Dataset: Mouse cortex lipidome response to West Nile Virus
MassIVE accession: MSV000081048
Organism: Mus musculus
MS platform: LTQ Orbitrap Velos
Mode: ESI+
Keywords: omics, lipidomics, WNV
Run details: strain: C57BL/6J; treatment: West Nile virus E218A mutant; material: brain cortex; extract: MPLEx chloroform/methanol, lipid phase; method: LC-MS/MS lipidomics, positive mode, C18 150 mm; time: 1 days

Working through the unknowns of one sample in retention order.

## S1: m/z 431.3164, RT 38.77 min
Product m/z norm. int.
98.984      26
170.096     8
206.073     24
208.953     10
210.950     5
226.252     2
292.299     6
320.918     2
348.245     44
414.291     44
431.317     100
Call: Losses from the precursor: NH3 to 414.291. Fragments with one fitting formula: 170.096 C12H12N+. Formula: undetermined. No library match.

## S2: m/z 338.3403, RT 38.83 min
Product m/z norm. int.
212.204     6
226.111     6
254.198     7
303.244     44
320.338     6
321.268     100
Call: Composition C22H44NO+; not identified further. A better scan would help confirm this. Much of the strong signal is not assigned to this ion.

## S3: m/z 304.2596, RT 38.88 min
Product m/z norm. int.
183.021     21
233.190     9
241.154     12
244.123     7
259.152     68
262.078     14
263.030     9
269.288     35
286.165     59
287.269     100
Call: Composition C18H35NNaO+; not identified further. Another ion of the same compound would help confirm this.

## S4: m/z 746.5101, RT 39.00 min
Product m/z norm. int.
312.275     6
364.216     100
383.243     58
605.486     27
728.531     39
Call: Tentatively the lipid PE 38:6 (C43H74NO8P, [M+H-H2O]+). A better scan would help confirm this.
Fragment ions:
- 364.216 C21H33O3P+•

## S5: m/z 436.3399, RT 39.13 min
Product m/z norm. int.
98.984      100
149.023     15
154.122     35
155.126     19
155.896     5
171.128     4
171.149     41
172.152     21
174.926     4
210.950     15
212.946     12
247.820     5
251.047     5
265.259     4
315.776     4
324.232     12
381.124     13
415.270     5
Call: Best ion formula, uncertain: C26H46NO4+. A better scan would help confirm this. Much of the strong signal is not assigned to this ion.

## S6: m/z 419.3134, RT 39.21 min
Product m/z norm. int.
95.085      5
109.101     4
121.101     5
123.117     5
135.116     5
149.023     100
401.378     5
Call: C26H43O4+; most likely C26H42O4 as [M+H]+. No structure assigned. Likely class: Benzene and substituted derivatives.
Fragment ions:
- 95.085 C7H11+
- 109.101 C8H13+
- 121.101 C9H13+
- 123.117 C9H15+
- 135.116 C10H15+
- 149.023 C8H5O3+
Ranked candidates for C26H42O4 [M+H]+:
- 0.30 Diisononyl phthalate, CC(C)CCCCCCOC(=O)c1ccccc1C(=O)OCCCCCCC(C)C
- 0.05 2-(16-methylheptadecoxycarbonyl)benzoic acid, CC(C)CCCCCCCCCCCCCCCOC(=O)c1ccccc1C(=O)O
- 0.03 Octyl decyl phthalate, CCCCCCCCCCOC(=O)c1ccccc1C(=O)OCCCCCCCC
- 0.62 other

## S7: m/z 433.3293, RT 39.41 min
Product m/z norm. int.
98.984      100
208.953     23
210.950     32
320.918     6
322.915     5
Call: Best ion formula, uncertain: C27H45O4+. Another ion of the same compound would help confirm this. Much of the strong signal is not assigned to this ion.

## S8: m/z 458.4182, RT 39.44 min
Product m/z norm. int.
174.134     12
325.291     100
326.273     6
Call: Composition C27H56NO4+; not identified further. A better scan would help confirm this. Much of the strong signal is not assigned to this ion.

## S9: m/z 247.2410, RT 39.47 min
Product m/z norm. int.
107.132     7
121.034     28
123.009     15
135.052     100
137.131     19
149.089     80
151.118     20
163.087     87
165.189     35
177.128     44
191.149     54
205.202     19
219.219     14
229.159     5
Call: Composition C18H31+; not identified further. A better scan would help confirm this. Much of the strong signal is not assigned to this ion.

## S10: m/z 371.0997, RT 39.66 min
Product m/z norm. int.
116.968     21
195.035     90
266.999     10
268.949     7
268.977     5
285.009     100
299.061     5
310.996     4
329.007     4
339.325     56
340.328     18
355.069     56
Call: Likely siloxane background ion. A better scan would help confirm this.

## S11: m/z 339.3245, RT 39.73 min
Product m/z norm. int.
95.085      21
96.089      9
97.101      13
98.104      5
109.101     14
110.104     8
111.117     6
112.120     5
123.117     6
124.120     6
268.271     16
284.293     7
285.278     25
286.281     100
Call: Composition C22H43O2+; not identified further. A better scan would help confirm this. Much of the strong signal is not assigned to this ion.

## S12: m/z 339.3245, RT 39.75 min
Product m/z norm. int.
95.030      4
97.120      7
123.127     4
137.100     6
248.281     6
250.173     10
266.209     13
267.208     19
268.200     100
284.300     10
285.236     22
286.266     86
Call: Composition C22H43O2+; not identified further. A better scan would help confirm this. Much of the strong signal is not assigned to this ion.

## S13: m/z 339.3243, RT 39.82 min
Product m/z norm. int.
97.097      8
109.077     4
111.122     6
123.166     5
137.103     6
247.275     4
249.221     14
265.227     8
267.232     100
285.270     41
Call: Best ion formula, uncertain: C22H43O2+.
Fragment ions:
- 267.232 C17H31O2+ loss of C5H12

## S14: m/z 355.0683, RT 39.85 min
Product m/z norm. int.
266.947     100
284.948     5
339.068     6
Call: Likely siloxane background ion. A better scan would help confirm this.

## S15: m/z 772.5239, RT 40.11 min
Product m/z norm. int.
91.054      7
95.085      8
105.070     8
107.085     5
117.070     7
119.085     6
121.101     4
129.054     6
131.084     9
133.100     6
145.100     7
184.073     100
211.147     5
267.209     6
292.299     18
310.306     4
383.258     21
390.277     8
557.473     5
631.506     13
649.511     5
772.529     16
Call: Best ion formula, uncertain: C45H75NO7P+.
Fragment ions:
- 91.054 C7H7+
- 95.085 C7H11+
- 105.070 C8H9+
- 107.085 C8H11+
- 117.070 C9H9+
- 119.085 C9H11+
- 121.101 C9H13+
- 129.054 C6H9O3+
- 131.084 C10H11+
- 133.100 C10H13+
- 145.100 C11H13+
- 184.073 C5H15NO4P+
- 211.147 C16H19+
- 292.299 C20H38N+
- 383.258 C25H35O3+
- 557.473 C40H61O+
- 772.529 precursor
